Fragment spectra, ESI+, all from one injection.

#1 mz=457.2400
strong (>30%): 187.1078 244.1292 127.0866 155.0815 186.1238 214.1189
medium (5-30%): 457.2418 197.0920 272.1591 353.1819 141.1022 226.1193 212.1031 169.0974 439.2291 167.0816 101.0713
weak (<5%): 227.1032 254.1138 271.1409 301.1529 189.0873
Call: C19H33N6O7+; most likely C19H32N6O7 as [M+H]+. No structure assigned. A better scan would help confirm this. (p = 0.84). RT = 0.8 min.
Chance of each structure for C19H32N6O7 [M+H]+: CC(C)C(NC(=O)C1CCCN1C(=O)CNC(=O)C(N)CCC(N)=O)C(=O)NCC(=O)O (in silico) 0.13 | other 0.87
Peak assignments: 101.0713 = C4H9N2O+ | 127.0866 = C6H11N2O+ | 141.1022 = C7H13N2O+ | 155.0815 = C7H11N2O2+ | 167.0816 = C8H11N2O2+ | 169.0974 = C8H13N2O2+ | 186.1238 = C8H16N3O2+ | 187.1078 = C8H15N2O3+ | 197.0920 = C9H13N2O3+ | 212.1031 = C9H14N3O3+ | 214.1189 = C9H16N3O3+ | 226.1193 = C10H16N3O3+ | 244.1292 = C10H18N3O4+ | 353.1819 = C16H25N4O5+ | 439.2291 = C19H31N6O6+ loss of H2O | 457.2418 = C19H33N6O7+ precursor

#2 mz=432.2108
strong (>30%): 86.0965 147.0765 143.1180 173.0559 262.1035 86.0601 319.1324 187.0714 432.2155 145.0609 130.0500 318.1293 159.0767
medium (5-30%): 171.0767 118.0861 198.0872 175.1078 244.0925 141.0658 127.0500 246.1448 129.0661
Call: Low-mass fragments fit 147.0765 C5H11N2O3+, 145.0609 C5H9N2O3+, 143.1180 C7H15N2O+, 141.0658 C6H9N2O2+, 130.0500 C5H8NO3+, 129.0661 C5H9N2O2+, 127.0500 C5H7N2O2+, 118.0861 C5H12NO2+, 86.0965 C5H12N+, 86.0601 C4H8NO+. Ranked ion formulas (unconfirmed): C22H30N3O6+ (96% of fragment height). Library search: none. RT = 0.7 min

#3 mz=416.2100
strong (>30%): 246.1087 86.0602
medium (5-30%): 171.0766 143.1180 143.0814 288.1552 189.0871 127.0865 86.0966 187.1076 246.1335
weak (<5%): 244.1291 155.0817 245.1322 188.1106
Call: Low-mass fragments fit 143.1180 C7H15N2O+, 143.0814 C6H11N2O2+, 86.0966 C5H12N+, 86.0602 C4H8NO+. Formula: undetermined. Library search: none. RT = 0.7 min

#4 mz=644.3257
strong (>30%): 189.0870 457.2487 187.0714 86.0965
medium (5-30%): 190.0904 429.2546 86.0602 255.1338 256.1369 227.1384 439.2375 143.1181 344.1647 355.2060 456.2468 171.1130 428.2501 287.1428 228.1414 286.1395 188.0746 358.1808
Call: C27H46N7O11+; most likely C27H45N7O11 as [M+H]+. No structure assigned. A better scan would help confirm this. (p = 0.84). RT = 1.9 min.
Peak assignments: 86.0602 = C4H8NO+ | 86.0965 = C5H12N+ | 143.1181 = C7H15N2O+ | 171.1130 = C8H15N2O2+ | 187.0714 = C7H11N2O4+ | 189.0870 = C7H13N2O4+ | 227.1384 = C11H19N2O3+ | 287.1428 = C21H19O+ | 429.2546 = C16H37N4O9+ | 457.2487 = C17H37N4O10+

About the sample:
Sample origin: Pseudomonas sp. 1606 and Bacillus
MS platform: Q Exactive
Study design: Interaction between Pseudomonas sp. 1606 and Bacillus velezensis FZB42 grown on solid KB medium. Monocultures, co-cultures with FZB42 and mutants, and interaction areas were sampled at 24 h and 48 h.
Preparation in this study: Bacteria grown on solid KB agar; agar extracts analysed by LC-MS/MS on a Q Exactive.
Sample metadata: time: 24 h
Project: Pseud Bac interaction
Accession: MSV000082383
